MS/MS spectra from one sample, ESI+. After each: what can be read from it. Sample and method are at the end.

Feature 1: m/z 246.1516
TALL (above 30% of base peak)	81.070 [C6H9+] 87.027 [C4H7S+] 142.159 [C9H20N+] 200.146 [C11H22NS+] 229.125 [C12H21O2S+] 246.152 [precursor]
MEDIUM (10-30%)	67.055 [C5H7+] 69.070 [C5H9+] 76.022 [C2H6NS+] 83.086 [C6H11+] 86.990 [C3H3OS+] 101.042 [C5H9S+] 123.117 [C9H15+]
SHORT (below 10%)	105.001 [C3H5O2S+]
[M+H]+ of C12H23NO2S, probably 2-octyl-1,3-thiazolidine-4-carboxylic acid, CCCCCCCCC1NC(C(=O)O)CS1. Likely class: Carboxylic acids and derivatives. RT 11.9 min. CE 30.
Candidates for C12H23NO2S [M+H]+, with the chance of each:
- 0.70 2-octyl-1,3-thiazolidine-4-carboxylic acid, CCCCCCCCC1NC(C(=O)O)CS1
- 0.30 none of these

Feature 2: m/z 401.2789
TALL (above 30% of base peak)	288.146 [C16H20N2O3+•] 356.245
MEDIUM (10-30%)	257.128 [C15H17N2O2+] 289.151 357.248 401.279 [precursor]
SHORT (below 10%)	244.120 325.227 [C21H29N2O+]
Ion formula probably C24H37N2O3+. RT 11.9 min. CE 30.

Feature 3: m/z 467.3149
TALL (above 30% of base peak)	187.112 [C13H15O+] 282.197 [C20H26O+•] 297.221 [C21H29O+] 325.252
MEDIUM (10-30%)	69.070 [C5H9+] 81.070 [C6H9+] 99.081 [C6H11O+] 109.101 [C8H13+] 135.117 [C10H15+] 149.132 [C11H17+] 239.143 [C17H19O+] 279.210 298.224 322.229 [C23H30O+•]
Ion formula probably C30H43O4+. Another ion of the same compound would help confirm this. RT 11.9 min. CE 30.

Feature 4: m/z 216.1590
TALL (above 30% of base peak)	86.097 [C5H12N+] 128.107 [C7H14NO+] 151.940 169.951 170.117 [C9H16NO2+]
MEDIUM (10-30%)	74.097 [C4H12N+] 95.086 [C7H11+] 133.930 174.956
SHORT (below 10%)	69.070 [C5H9+] 72.081 [C4H10N+] 96.089 174.149 [C9H20NO2+] 198.112
Ion formula C11H22NO3+; adduct and structure open. RT 11.9 min. CE 30.

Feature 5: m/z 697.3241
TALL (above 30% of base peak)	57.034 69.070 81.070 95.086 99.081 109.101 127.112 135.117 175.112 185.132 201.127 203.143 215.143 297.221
Low-mass fragments fit 135.117 C10H15+, 127.112 C8H15O+, 109.101 C8H13+, 99.081 C6H11O+, 95.086 C7H11+, 81.070 C6H9+, 69.070 C5H9+. No confident formula. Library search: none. RT 11.9 min. CE 30.

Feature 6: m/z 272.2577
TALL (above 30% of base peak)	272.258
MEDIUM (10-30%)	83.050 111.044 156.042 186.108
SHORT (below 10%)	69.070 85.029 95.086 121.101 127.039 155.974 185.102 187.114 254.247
Ion formula C16H34NO2+; adduct and structure open. RT 11.9 min. CE 30.

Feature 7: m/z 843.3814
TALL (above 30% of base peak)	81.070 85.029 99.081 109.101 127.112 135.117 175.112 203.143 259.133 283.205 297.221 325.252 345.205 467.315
Low-mass fragments fit 135.117 C10H15+, 127.112 C8H15O+, 109.101 C8H13+, 99.081 C6H11O+, 85.029 C4H5O2+, 81.070 C6H9+. No confident formula. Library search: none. RT 11.9 min. CE 30.

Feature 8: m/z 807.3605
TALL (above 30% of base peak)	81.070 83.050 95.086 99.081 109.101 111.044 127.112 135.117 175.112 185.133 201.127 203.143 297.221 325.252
Low-mass fragments fit 135.117 C10H15+, 127.112 C8H15O+, 111.044 C6H7O2+, 109.101 C8H13+, 99.081 C6H11O+, 95.086 C7H11+, 83.050 C5H7O+, 81.070 C6H9+. No confident formula. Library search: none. RT 11.9 min. CE 30.

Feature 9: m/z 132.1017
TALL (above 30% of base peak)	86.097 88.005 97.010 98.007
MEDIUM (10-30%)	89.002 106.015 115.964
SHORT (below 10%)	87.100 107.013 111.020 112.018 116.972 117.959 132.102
[M+H]+ of C6H13NO2; a weak lead is Leucine, CC(C)CC(N)C(=O)O or something close to it. Some main peaks are unassigned, so the spectrum may be mixed. The spectrum may be mixed. RT 11.9 min. CE 30.

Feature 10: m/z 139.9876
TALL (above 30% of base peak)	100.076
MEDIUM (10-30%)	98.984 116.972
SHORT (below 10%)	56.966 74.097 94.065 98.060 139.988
No confident formula. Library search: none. RT 11.9 min. CE 30.

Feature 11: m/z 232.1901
TALL (above 30% of base peak)	57.071 [C4H9+] 69.070 [C5H9+] 72.045 [C3H6NO+] 81.070 [C6H9+] 83.086 [C6H11+] 95.086 [C7H11+]
MEDIUM (10-30%)	55.055 [C4H7+] 86.060 [C4H8NO+] 93.070 [C7H9+] 97.065 [C6H9O+] 100.076 [C5H10NO+] 107.086 [C8H11+] 111.081 [C7H11O+] 174.128
C12H26NO3+; most likely C12H25NO3 as [M+H]+. No structure assigned. RT 11.9 min. CE 30.

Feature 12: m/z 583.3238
TALL (above 30% of base peak)	155.010 [C3H8O5P+] 341.305 [C21H41O3+]
MEDIUM (10-30%)	57.071 [C4H9+] 71.086 [C5H11+] 85.102 [C6H13+] 95.086 [C7H11+] 97.102 [C7H13+] 98.984 [H4O4P+]
SHORT (below 10%)	81.070 [C6H9+] 83.086 [C6H11+] 109.029 [C6H5O2+] 109.101 [C8H13+] 123.117 [C9H15+] 342.309
A weak lead: LPI 18:0, C27H53O12P, [M+H-H2O]+. RT 11.9 min. CE 30.

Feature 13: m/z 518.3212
TALL (above 30% of base peak)	146.982 [C2H5NaO4P+] 313.273
MEDIUM (10-30%)	86.097 [C5H12N+] 184.073 459.248 [C21H41NaO7P+]
SHORT (below 10%)	57.071 83.086 85.101 95.086 102.091 104.107 [C5H14NO+] 239.235 299.061 361.192
Likely the lipid LPC 16:0 (C24H50NO7P, [M+Na]+). RT 12.0 min. CE 30.

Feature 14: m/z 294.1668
TALL (above 30% of base peak)	220.177 294.167 [precursor]
MEDIUM (10-30%)	123.117 [C9H15+] 252.192 253.142 [C12H22NaO4+]
SHORT (below 10%)	67.055 [C5H7+] 79.055 [C6H7+] 81.070 [C6H9+] 91.055 [C7H7+] 97.065 [C6H9O+] 107.086 [C8H11+] 121.101 [C9H13+] 135.117 [C10H15+] 147.116
Ion formula probably C14H25NNaO4+. Another ion of the same compound would help confirm this. RT 12.0 min. CE 30.

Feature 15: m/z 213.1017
TALL (above 30% of base peak)	213.102 [precursor]
MEDIUM (10-30%)	136.063 [C7H8N2O+•]
SHORT (below 10%)	81.070 [C6H9+] 83.086 92.050 [C6H6N+] 95.086 107.061 [C6H7N2+] 113.096 135.055 [C7H7N2O+] 149.940 161.132 168.080 [C12H10N+] 184.099 [C12H12N2+•] 185.107 [C12H13N2+]
[M+H]+ of C13H12N2O; best candidate, uncertain: N-(4-anilinophenyl)formamide, O=CNc1ccc(Nc2ccccc2)cc1. RT 12.0 min. CE 30.
Candidates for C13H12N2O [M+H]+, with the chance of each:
- 0.69 N-(4-anilinophenyl)formamide, O=CNc1ccc(Nc2ccccc2)cc1
- 0.31 none of these

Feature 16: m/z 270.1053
TALL (above 30% of base peak)	270.105 [precursor]
MEDIUM (10-30%)	255.082 [C14H13N3S+•]
SHORT (below 10%)	149.029 178.056 [C9H10N2S+•] 184.099 [C12H12N2+•] 185.107 [C12H13N2+] 194.115 203.102 215.106 225.084 240.072 [C14H12N2S+•] 256.086
Ion formula probably C15H16N3S+. RT 12.0 min. CE 30.

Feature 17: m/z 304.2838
TALL (above 30% of base peak)	118.086 [C5H12NO2+] 304.284 [precursor]
MEDIUM (10-30%)	242.247 [C15H32NO+] 286.274 [C17H36NO2+]
SHORT (below 10%)	58.066 69.070 [C5H9+] 83.086 [C6H11+] 88.076 [C4H10NO+] 106.086 [C4H12NO2+] 114.055 119.904
C17H38NO3+; most likely C17H37NO3 as [M+H]+. No structure assigned. RT 12.0 min. CE 30.
Candidates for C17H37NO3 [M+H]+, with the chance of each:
- 0.15 CCCCCCCCCCC(O)CCN(CCO)CCO (in silico)
- 0.07 CCCCCCCCCCCC(O)CN(CCO)CCO (in silico)
- 0.78 none of these

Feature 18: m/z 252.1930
TALL (above 30% of base peak)	104.107 [C5H14NO+] 152.046 210.110 211.143 252.194 [precursor]
MEDIUM (10-30%)	57.071 [C4H9+] 71.050 [C4H7O+] 81.070 [C6H9+] 86.097 [C5H12N+] 93.070 [C7H9+] 132.102 [C6H14NO2+] 147.080 205.918 211.109
C13H27NNaO2+; most likely C13H27NO2 as [M+Na]+. No structure assigned. Likely class: Fatty Acyls. Another ion of the same compound would help confirm this. RT 12.0 min. CE 30.

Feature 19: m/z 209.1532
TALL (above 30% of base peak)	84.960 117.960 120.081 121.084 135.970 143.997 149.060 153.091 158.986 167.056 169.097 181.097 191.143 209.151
Mass differences fit H2O to 191.143, C4H8 to 153.091. No confident formula. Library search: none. The spectrum may be mixed. RT 12.0 min. CE 30.

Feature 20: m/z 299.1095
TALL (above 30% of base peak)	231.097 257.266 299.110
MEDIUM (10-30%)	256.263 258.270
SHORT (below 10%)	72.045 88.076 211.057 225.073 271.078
Ion formula C12H20NaO7+; adduct and structure open. Some main peaks are unassigned, so the spectrum may be mixed. RT 12.0 min. CE 30.

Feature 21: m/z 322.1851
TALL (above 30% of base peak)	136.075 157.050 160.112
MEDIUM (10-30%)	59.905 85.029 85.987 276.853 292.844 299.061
Low-mass fragments fit 136.075 C8H10NO+, 85.029 C4H5O2+. No confident formula. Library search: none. RT 12.0 min. CE 30.

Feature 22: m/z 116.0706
TALL (above 30% of base peak)	70.066 [C4H8N+] 116.071 [precursor]
SHORT (below 10%)	71.069 72.045 [C3H6NO+] 74.061
[M+H]+ of C5H9NO2; a weak lead is Proline, O=C(O)C1CCCN1 or something close to it. Likely class: Carboxylic acids and derivatives. RT 12.0 min. CE 30.
Candidates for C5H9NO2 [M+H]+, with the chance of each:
- 0.46 Proline, O=C(O)C1CCCN1
- 0.54 none of these

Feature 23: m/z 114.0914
TALL (above 30% of base peak)	114.091 [precursor]
MEDIUM (10-30%)	70.029 [C3H4NO+] 71.030
SHORT (below 10%)	68.050 [C4H6N+] 69.070 [C5H9+] 70.066 [C4H8N+] 74.061 [C3H8NO+] 79.055 [C6H7+] 80.035 86.060 [C4H8NO+] 87.044 91.058 96.008 96.081 [C6H10N+]
C6H12NO+; most likely C6H11NO as [M+H]+. No structure assigned. The spectrum may be mixed. RT 12.0 min. CE 30.

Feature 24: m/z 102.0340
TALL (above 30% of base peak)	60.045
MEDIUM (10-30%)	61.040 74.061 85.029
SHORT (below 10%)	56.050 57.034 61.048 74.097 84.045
No confident formula. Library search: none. The spectrum may be mixed. RT 12.0 min. CE 30.

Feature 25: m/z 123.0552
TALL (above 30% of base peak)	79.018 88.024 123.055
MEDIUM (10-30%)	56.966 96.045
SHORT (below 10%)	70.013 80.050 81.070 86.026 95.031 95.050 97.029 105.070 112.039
C6H7N2O+; most likely C6H6N2O as [M+H]+. No structure assigned. RT 12.0 min. CE 30.

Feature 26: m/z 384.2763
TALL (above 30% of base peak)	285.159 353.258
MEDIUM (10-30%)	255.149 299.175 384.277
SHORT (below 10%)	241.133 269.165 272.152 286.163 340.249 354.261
No confident formula. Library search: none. RT 12.0 min. CE 30.

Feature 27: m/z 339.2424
TALL (above 30% of base peak)	227.118 [C14H15N2O+] 339.243 [precursor]
MEDIUM (10-30%)	240.125 [C15H16N2O+•] 241.132 299.110
SHORT (below 10%)	57.071 [C4H9+] 69.071 [C5H9+] 71.086 [C5H11+] 81.070 [C6H9+] 83.086 [C6H11+] 95.086 [C7H11+] 97.101 [C7H13+] 182.084 [C12H10N2+•] 231.096
Ion formula probably C22H31N2O+. RT 12.0 min. CE 30.

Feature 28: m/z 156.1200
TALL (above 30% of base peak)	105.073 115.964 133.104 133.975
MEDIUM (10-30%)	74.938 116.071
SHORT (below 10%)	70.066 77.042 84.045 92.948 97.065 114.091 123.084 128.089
No confident formula. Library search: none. The spectrum may be mixed. RT 12.0 min. CE 30.

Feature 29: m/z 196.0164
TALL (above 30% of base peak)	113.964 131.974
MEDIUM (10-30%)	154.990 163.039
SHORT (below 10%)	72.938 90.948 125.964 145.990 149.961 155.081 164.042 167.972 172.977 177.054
Likely inorganic or metal-containing ion. RT 12.0 min. CE 30.

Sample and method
Species: Mus musculus
MS platform: Thermo Q Exactive Orbitrap
Study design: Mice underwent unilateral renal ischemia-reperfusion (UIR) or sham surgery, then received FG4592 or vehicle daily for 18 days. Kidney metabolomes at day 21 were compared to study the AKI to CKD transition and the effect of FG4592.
Run details: strain: C57BL/6; time: day 21 after surgery; method: positive mode; material: kidney; treatment: unilateral ischemia-reperfusion (UIR)
Study: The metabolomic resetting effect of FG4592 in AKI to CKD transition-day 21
